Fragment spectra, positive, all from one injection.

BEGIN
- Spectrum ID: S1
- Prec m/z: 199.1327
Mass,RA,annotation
199.1330,999,C11H19O3+ precursor
109.1012,376,C8H13+ (C3H6O3 lost)
157.1013,222,
93.0699,100,C7H9+
81.0701,99,C6H9+
158.1541,75,
95.0856,74,C7H11+
107.0856,73,C8H11+ (C3H8O3 lost)
121.1012,72,
83.0856,59,C6H11+
143.0854,48,
171.1174,43,
139.1117,41,C9H15O+ (C2H4O2 lost)
91.0543,40,C7H7+
END
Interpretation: Likely formula C11H18O3 ([M+H]+, ion C11H19O3+). Estimated probability 0.89. Observed at 8.2 min.

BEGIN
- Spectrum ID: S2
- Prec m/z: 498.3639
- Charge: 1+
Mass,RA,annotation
115.0754,999,C6H11O2+
117.0910,734,C6H13O2+
175.1330,258,C9H19O3+
97.0649,225,C6H9O+
233.1749,74,C12H25O4+
231.1594,60,C12H23O4+
173.1173,46,C9H17O3+
END
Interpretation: Likely formula C24H48O9 ([M+NH4]+, ion C24H52NO9+). Estimated probability 0.76. Observed at 8.2 min.

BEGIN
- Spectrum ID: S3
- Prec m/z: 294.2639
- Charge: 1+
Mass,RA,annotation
173.1537,999,
249.2062,842,C13H29O4+ (C2H7N lost)
115.1118,744,C7H15O+
117.0910,366,C6H13O2+
157.0496,111,
154.1228,92,C9H16NO+
99.0442,91,C5H7O2+
171.1381,79,
259.1703,72,
95.0855,63,C7H11+
97.1012,59,C7H13+
107.0855,56,C8H11+
101.0962,53,C6H13O+
159.1169,44,
END
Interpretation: Likely formula C15H32O4 ([M+NH4]+, ion C15H36NO4+). Estimated probability 0.88. Observed at 8.2 min.
Candidates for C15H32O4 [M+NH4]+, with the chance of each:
  0.11 1-[2-[2-(2-ethoxypropoxy)propoxy]propoxy]butane, CCCCOCC(C)OCC(C)OCC(C)OCC
  0.89 something else

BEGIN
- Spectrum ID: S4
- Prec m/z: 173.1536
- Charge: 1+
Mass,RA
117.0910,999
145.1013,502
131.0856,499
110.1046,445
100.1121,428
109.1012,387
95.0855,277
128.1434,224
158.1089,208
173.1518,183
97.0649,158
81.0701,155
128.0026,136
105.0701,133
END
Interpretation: Likely formula C10H20O2 ([M+H]+, ion C10H21O2+). Observed at 8.2 min.

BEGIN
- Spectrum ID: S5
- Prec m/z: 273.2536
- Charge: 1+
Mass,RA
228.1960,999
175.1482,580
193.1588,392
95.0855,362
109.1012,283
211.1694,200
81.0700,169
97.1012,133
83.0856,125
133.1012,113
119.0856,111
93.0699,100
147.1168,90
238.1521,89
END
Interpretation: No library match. Tentative formulas, best first: C15H33N2O2+ 0.15. Losses from the precursor: C2H7N to 228.1960. Small ions: 109.1012 C8H13+, 97.1012 C7H13+, 95.0855 C7H11+, 83.0856 C6H11+, 81.0700 C6H9+. Observed at 8.3 min.

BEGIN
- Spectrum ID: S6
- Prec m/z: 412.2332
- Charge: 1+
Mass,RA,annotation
167.1068,999,C10H15O2+
348.2148,909,
85.0649,732,C5H9O+
380.2411,654,
149.0598,209,C9H9O2+
185.1174,191,C10H17O3+
149.0962,191,C10H13O+
107.0856,176,C8H11+
121.1012,112,
109.0649,103,C7H9O+
123.0805,81,C8H11O+
125.0962,74,C8H13O+
139.1119,62,C9H15O+
131.0856,58,C10H11+
END
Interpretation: Likely formula C21H30O7 ([M+NH4]+, ion C21H34NO7+). Estimated probability 0.84. Observed at 8.3 min.

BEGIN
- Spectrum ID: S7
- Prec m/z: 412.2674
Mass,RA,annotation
167.1068,999,C10H15O2+
348.2149,996,
380.2410,789,C19H35NNaO5+ (CH4O lost)
85.0649,714,C5H9O+
412.2678,480,C20H39NNaO6+ precursor
149.0598,237,C9H9O2+
185.1173,191,C10H17O3+
149.0961,162,C10H13O+
107.0856,159,C8H11+
109.0649,122,C7H9O+
121.1012,116,
123.0804,74,C8H11O+
125.0961,68,C8H13O+
139.1118,61,C9H15O+
END
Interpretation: Best ion formula, uncertain: C20H39NNaO6+. Another ion of the same compound would help confirm this. Estimated probability 0.54. Observed at 8.3 min.

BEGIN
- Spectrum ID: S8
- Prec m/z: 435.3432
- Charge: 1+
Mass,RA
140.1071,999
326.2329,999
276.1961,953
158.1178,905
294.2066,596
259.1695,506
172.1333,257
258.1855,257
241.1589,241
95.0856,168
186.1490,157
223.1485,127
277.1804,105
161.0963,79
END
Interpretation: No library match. No formula scored well. Small ions: 172.1333 C9H18NO2+, 158.1178 C8H16NO2+, 140.1071 C8H14NO+, 95.0856 C7H11+. Observed at 8.3 min.

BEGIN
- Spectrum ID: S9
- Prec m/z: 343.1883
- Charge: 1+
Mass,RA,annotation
243.0993,999,C8H20O6P+
98.9842,999,H4O4P+
143.0105,891,C2H8O5P+
83.0857,476,C6H11+
101.0962,374,C6H13O+
311.1968,351,
124.9999,330,C2H6O4P+
199.0729,280,C6H16O5P+
343.1919,218,C14H32O7P+ precursor
89.0597,126,C4H9O2+
187.0371,94,C4H12O6P+
225.1235,92,
293.1860,91,
186.1490,89,
END
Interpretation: [M+H]+ of C14H31O7P; best candidate, uncertain: bis(2-butoxyethyl) 2-hydroxyethyl phosphate, CCCCOCCOP(=O)(OCCO)OCCOCCCC. Class: Organic phosphoric acids and derivatives. Estimated probability 0.61. Observed at 8.3 min.
Candidates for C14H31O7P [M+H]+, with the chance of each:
  0.61 bis(2-butoxyethyl) 2-hydroxyethyl phosphate, CCCCOCCOP(=O)(OCCO)OCCOCCCC
  0.05 CCCCOCCOCCOP(=O)(O)OCCOCCCC (in silico)
  0.34 something else

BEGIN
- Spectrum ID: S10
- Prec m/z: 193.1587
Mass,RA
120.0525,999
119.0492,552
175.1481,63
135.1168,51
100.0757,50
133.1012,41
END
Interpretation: Composition C13H21O+; not identified further. Possibly formed in the source. Much of the strong signal is not assigned to this ion. Observed at 8.3 min.

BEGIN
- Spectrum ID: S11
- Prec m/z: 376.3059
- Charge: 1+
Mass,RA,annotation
163.0755,999,C10H11O2+
105.0335,679,C7H5O+
107.0855,248,C8H11+
359.1708,240,
95.0855,234,C7H11+
173.0811,234,C8H13O4+
149.0964,219,C10H13O+
155.1067,215,C9H15O2+
169.0862,214,C9H13O3+
131.0855,183,C10H11+
85.0649,174,C5H9O+
163.1326,165,C8H19O3+
93.0701,157,C7H9+
109.0648,144,C7H9O+
END
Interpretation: Likely formula C20H38O5 ([M+NH4]+, ion C20H42NO5+). This scan alone may not settle the call. Estimated probability 0.75. Observed at 8.4 min.

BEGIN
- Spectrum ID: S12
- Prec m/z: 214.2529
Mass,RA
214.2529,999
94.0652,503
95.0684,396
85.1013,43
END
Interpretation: Composition C14H32N+; not identified further. Observed at 8.4 min.

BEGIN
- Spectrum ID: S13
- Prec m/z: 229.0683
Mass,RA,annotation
212.0655,999,C14H12S+•
229.0682,688,C14H13OS+ precursor
176.1516,285,
95.0855,219,
96.0888,207,
110.1045,140,
109.1012,123,
194.1621,113,
81.0701,112,C6H9+
83.0857,96,
134.1045,72,
82.0734,70,
169.1011,65,C13H13+ (COS lost)
84.0890,58,
END
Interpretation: Best ion formula, uncertain: C14H13OS+. Estimated probability 0.65. Observed at 8.4 min.

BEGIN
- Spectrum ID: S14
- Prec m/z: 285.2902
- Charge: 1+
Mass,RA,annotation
240.2323,999,C15H30NO+ (C2H7N lost)
285.2900,502,C17H37N2O+ precursor
END
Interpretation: Likely N-[3-(Dimethylamino)propyl]dodecanamide, CCCCCCCCCCCC(=O)NCCCN(C)C or a close isomer (C17H36N2O, [M+H]+). Estimated probability 0.76. Observed at 8.4 min.
Candidates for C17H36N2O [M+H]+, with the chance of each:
  0.76 N-[3-(Dimethylamino)propyl]dodecanamide, CCCCCCCCCCCC(=O)NCCCN(C)C
  0.24 something else

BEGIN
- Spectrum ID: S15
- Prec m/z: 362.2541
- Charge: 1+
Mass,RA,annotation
183.1017,999,C10H15O3+
125.0598,668,C7H9O2+
165.0911,539,C10H13O2+
83.0493,307,C5H7O+
153.0912,270,C9H13O2+
101.0598,250,C5H9O2+
139.0754,188,C8H11O2+
97.0649,137,C6H9O+
95.0856,127,C7H11+
123.0805,126,C8H11O+
93.0699,120,C7H9+
147.0805,103,C10H11O+
111.0804,100,C7H11O+
163.1329,98,C8H19O3+
END
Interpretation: Likely formula C18H32O6 ([M+NH4]+, ion C18H36NO6+). Estimated probability 0.90. Observed at 8.4 min.

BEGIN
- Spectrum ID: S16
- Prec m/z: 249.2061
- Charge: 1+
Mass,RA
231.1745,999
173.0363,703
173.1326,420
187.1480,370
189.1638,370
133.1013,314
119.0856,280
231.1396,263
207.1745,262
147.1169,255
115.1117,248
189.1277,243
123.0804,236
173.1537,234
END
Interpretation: Best ion formula, uncertain: C13H29O4+. This scan alone may not settle the call. Observed at 8.5 min.

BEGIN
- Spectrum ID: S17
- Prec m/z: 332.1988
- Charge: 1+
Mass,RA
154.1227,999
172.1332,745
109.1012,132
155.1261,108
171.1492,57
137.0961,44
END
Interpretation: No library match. Tentative formulas, best first: C16H31NO4P+ 0.14. Small ions: 172.1332 C9H18NO2+, 171.1492 C9H19N2O+, 154.1227 C9H16NO+, 109.1012 C8H13+. Observed at 8.5 min.

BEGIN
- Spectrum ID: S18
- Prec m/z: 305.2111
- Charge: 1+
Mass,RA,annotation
287.2002,999,C19H27O2+ (H2O lost)
85.0649,607,C5H9O+
161.0960,446,C11H13O+
93.0699,430,C7H9+
305.2102,410,C19H29O3+ precursor
269.1898,358,C19H25O+ (2 H2O lost)
245.1902,293,C17H25O+ (C2H4O2 lost)
95.0855,289,C7H11+
119.0855,287,C9H11+
107.0855,276,C8H11+
133.1012,259,C10H13+
81.0701,258,C6H9+
121.0648,258,C8H9O+
167.1067,217,C10H15O2+
END
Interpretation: Likely formula C19H28O3 ([M+H]+, ion C19H29O3+). Estimated probability 0.77. Observed at 8.5 min.

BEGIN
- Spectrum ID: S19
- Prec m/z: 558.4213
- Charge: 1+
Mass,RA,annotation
117.0910,999,C6H13O2+
175.1330,417,C9H19O3+
233.1748,158,C12H25O4+
115.0754,125,C6H11O2+
99.0806,42,C6H11O+
END
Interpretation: [M+NH4]+ of C27H56O10; best candidate, uncertain: PPG (9), CC(O)COC(C)COC(C)COC(C)COC(C)COC(C)COC(C)COC(C)COC(C)CO. Class: Organooxygen compounds. Estimated probability 0.67. Observed at 8.6 min.
Candidates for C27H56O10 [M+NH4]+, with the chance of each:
  0.67 PPG (9), CC(O)COC(C)COC(C)COC(C)COC(C)COC(C)COC(C)COC(C)COC(C)CO
  0.33 something else

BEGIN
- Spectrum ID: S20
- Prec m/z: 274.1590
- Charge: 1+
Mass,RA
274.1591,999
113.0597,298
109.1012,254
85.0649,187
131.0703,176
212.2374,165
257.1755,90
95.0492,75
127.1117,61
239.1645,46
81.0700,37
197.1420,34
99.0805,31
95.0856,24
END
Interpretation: Best ion formula, uncertain: C20H20N+. This spectrum alone may not be enough to confirm it. Observed at 8.6 min.

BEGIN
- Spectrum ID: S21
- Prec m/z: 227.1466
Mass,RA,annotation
227.1465,999,C13H23OS+ precursor
100.1121,214,
95.0856,130,C7H11+
177.1638,80,C13H21+ (H2OS lost)
121.1012,77,
81.0701,66,C6H9+
107.0855,54,C8H11+
135.1168,52,C10H15+ (C3H8OS lost)
109.1012,48,C8H13+
209.1656,45,
93.0700,43,C7H9+
153.0911,28,
151.1119,27,C10H15O+ (C3H8S lost)
123.1169,26,C9H15+
END
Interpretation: Likely formula C13H22OS ([M+H]+, ion C13H23OS+). This scan alone may not settle the call. Estimated probability 0.82. Observed at 8.6 min.

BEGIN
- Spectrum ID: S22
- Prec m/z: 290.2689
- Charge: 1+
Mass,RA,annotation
290.2685,999,C16H36NO3+ precursor
119.0492,565,
105.0335,438,
242.2479,397,C15H32NO+ (CH4O2 lost)
145.0860,306,C7H13O3+
127.0754,240,C7H11O2+
95.0856,131,C7H11+
130.1227,125,C7H16NO+
153.0911,115,
273.1508,114,
109.0649,103,C7H9O+
88.0758,86,C4H10NO+
213.1118,78,
163.1117,76,
END
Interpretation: Composition C16H36NO3+; not identified further. Estimated probability 0.91. Observed at 8.6 min.
Candidates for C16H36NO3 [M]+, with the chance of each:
  0.14 dodecyl-hydroxy-bis(2-hydroxyethyl)azanium, CCCCCCCCCCCC[N+](O)(CCO)CCO
  0.86 something else

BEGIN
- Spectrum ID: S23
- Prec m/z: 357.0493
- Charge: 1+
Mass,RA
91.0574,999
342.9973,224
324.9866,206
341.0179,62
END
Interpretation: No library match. Tentative formulas, best first: C15H18ClN2O2S2+ 0.78. If right, neutral C15H17ClN2O2S2, [M+H]+. Under C15H18ClN2O2S2+: fragments: 341.0179 C14H14ClN2O2S2+, 91.0574 C4H11S+. Observed at 8.7 min.

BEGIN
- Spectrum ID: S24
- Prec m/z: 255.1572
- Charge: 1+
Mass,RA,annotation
255.1570,999,C12H24NaO4+ precursor
195.1380,145,C12H19O2+ (H5NaO2 lost)
135.0804,129,C9H11O+
163.0754,90,
107.0855,80,C8H11+
109.1012,49,C8H13+
93.0699,46,C7H9+
95.0855,37,C7H11+
237.1852,32,
195.1016,31,
135.1167,28,C10H15+
113.0597,27,C6H9O2+
209.0963,26,
149.1327,24,C11H17+
END
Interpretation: Likely formula C12H24O4 ([M+Na]+, ion C12H24NaO4+). Estimated probability 0.73. Observed at 8.7 min.

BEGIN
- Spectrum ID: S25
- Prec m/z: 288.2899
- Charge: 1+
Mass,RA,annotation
288.2910,999,C17H38NO2+ precursor
106.0864,211,C4H12NO2+
169.1225,126,
88.0758,92,C4H10NO+
95.0857,85,C7H11+
123.0805,80,
253.1801,78,
99.0441,53,
81.0701,45,C6H9+
270.1520,41,
109.1013,35,C8H13+
175.1485,34,
107.0857,33,C8H11+
93.0700,32,C7H9+
END
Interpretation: Best ion formula, uncertain: C17H38NO2+. Estimated probability 0.85. Observed at 8.7 min.
Candidates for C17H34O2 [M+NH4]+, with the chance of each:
  0.30 Methyl hexadecanoate, CCCCCCCCCCCCCCCC(=O)OC
  0.18 FA 17:0, CCCCCCCCCCCCCCCCC(=O)O
  0.52 something else

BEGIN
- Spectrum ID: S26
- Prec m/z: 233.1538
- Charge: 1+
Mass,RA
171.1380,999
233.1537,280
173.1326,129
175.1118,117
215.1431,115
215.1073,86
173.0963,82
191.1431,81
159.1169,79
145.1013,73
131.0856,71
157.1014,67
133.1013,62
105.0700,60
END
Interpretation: Composition C15H21O2+; not identified further. Observed at 8.7 min.

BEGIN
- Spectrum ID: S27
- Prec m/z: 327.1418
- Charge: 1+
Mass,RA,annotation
327.1411,999,C14H24NaO7+ precursor
309.1687,183,
95.0856,145,C7H11+
173.1729,132,
172.1697,114,
289.1393,110,
109.1012,103,C8H13+
82.9451,100,
155.1068,95,C9H15O2+
81.0701,92,C6H9+
93.0699,92,C7H9+
98.9842,82,
107.0855,78,C8H11+
123.0805,77,C8H11O+
END
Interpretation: Composition C14H24NaO7+; not identified further. Another ion of the same compound would help confirm this. Estimated probability 0.91. Observed at 8.7 min.

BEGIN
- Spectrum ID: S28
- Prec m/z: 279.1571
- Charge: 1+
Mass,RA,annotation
279.1575,999,C14H24NaO4+ precursor
261.1489,181,
261.1852,170,
95.0855,150,C7H11+
107.0855,121,C8H11+
133.1013,113,C10H13+
81.0701,105,C6H9+
123.0805,102,C8H11O+
109.0649,98,C7H9O+
111.0805,95,C7H11O+
233.1543,93,
93.0701,87,C7H9+
119.0856,86,C9H11+
109.1013,84,C8H13+
END
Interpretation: Best ion formula, uncertain: C14H24NaO4+. Estimated probability 0.74. Observed at 8.8 min.

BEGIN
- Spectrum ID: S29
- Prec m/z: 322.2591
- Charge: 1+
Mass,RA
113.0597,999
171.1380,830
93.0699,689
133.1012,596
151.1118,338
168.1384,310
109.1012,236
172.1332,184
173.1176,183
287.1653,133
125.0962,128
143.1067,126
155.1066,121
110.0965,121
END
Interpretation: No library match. Tentative formulas, best first: C16H36NO5+ 0.79. Under C16H36NO5+: fragments: 173.1176 C9H17O3+, 172.1332 C9H18NO2+, 171.1380 C10H19O2+, 168.1384 C10H18NO+, 155.1066 C9H15O2+, 151.1118 C10H15O+, 143.1067 C8H15O2+, 133.1012 C10H13+, 125.0962 C8H13O+, 113.0597 C6H9O2+, 109.1012 C8H13+, 93.0699 C7H9+. Observed at 8.8 min.

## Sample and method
Source given for the study: environmental samples
Instrument: Q Exactive
Study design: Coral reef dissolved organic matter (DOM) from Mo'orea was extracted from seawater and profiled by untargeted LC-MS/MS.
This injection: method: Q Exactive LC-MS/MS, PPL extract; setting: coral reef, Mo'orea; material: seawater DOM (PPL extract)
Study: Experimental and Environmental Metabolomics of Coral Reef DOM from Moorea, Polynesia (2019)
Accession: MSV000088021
